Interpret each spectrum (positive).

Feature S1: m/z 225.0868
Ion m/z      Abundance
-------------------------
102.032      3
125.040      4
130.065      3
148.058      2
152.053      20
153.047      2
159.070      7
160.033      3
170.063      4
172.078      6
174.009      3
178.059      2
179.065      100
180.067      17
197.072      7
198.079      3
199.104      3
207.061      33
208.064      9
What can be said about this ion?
Best ion formula, uncertain: C13H10N3O+. The selected precursor is its M+1 isotope peak. Retention 198 s.

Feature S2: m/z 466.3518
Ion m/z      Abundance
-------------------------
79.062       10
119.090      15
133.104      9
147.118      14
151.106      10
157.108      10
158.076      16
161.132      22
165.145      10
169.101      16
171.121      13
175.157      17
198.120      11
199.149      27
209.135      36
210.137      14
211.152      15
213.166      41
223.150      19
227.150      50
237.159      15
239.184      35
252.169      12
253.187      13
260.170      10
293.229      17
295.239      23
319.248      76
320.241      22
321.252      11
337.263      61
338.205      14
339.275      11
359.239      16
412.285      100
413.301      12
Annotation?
Best ion formula, uncertain: C27H48NO5+. Class: Steroids and steroid derivatives. Confidence 0.61. Retention 211 s.
Chance of each structure for C27H47NO5 [M+H]+: CC(CCC(=O)NCCCO)C1CCC2C3C(O)CC4CC(O)CCC4(C)C3CC(O)C12C 21%; COCCNC(=O)CCC(C)C1CCC2C3C(O)CC4CC(O)CCC4(C)C3CC(O)C12C 5%; none of these 74%
Peaks: m/z 147.118 C11H15+; m/z 161.132 C12H17+; m/z 169.101 C13H13+; m/z 199.149 C15H19+; m/z 213.166 C16H21+; m/z 223.150 C17H19+; m/z 293.229 C15H33O5+; m/z 319.248 C17H35O5+; m/z 320.241 C16H34NO5+; m/z 413.301 C27H41O3+ (2 H2O + NH3 lost)

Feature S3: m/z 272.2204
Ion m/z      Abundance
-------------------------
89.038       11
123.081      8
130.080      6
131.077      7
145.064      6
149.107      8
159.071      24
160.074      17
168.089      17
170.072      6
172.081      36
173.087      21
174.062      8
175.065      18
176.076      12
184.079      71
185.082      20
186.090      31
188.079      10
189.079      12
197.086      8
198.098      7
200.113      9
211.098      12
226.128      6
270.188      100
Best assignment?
Best ion formula, uncertain: C15H30NO3+. This scan alone may not settle the call. Much of the strong signal is not assigned to this ion. Retention 279 s.

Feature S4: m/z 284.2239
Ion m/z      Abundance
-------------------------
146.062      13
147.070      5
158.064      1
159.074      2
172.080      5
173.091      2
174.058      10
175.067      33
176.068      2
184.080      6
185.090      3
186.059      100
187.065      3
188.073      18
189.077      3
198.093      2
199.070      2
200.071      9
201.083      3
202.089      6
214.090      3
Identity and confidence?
Likely calcium adduct ion: CaC15H34NO+. Confidence 0.55. Retention 283 s.

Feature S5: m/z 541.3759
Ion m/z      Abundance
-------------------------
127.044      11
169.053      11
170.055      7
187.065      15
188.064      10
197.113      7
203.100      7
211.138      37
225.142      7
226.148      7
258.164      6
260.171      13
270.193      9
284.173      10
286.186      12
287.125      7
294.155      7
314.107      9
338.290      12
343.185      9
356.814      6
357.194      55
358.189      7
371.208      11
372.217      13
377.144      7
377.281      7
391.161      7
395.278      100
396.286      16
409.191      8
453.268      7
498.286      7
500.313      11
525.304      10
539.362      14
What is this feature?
Best ion formula, uncertain: C30H53O8+. This ion alone may not settle the call. Confidence 0.76. Retention 330 s.
Peaks: m/z 287.125 C17H19O4+; m/z 357.194 C18H29O7+; m/z 371.208 C19H31O7+; m/z 377.281 C27H37O+; m/z 395.278 C23H39O5+

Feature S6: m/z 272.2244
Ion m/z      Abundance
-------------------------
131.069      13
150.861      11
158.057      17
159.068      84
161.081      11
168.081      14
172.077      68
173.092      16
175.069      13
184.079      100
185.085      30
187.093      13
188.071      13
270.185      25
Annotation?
Best ion formula, uncertain: C15H30NO3+. This scan alone may not settle the call. Much of the strong signal is not assigned to this ion. Retention 442 s.

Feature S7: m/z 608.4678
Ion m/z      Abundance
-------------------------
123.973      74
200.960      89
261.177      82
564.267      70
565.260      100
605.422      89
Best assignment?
Best ion formula, uncertain: C32H67NO7P+. Retention 476 s.

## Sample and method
Organism: Pseudomonas aeruginosa
Acquired on: microTOF LC
Genotype: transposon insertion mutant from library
Strain: PA14
Extract: ethyl acetate/methanol
Study: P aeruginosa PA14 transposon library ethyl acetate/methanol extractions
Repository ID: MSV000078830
